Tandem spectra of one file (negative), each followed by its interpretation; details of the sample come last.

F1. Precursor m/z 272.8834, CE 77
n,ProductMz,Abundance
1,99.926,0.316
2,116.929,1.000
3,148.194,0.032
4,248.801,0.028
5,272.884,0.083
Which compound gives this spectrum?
Reads as inorganic or metal-containing ion. Observed at 12.7 min.

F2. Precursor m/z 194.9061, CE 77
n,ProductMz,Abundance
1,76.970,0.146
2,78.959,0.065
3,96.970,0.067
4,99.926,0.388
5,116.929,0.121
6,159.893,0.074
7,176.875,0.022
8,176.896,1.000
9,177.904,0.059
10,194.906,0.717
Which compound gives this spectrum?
Reads as inorganic or metal-containing ion. Observed at 12.7 min.

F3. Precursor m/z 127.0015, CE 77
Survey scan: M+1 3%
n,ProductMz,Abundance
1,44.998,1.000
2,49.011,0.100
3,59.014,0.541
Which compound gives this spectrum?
Likely salt cluster ion: C3H4O4Na-. Observed at 12.7 min.

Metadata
Source: Escherichia coli
Instrument: Thermo Orbitrap Exploris 240
Material: bacterial cell pellet
Time: 4 h
Strain: clinical isolate
Treatment: untreated growth control
Project: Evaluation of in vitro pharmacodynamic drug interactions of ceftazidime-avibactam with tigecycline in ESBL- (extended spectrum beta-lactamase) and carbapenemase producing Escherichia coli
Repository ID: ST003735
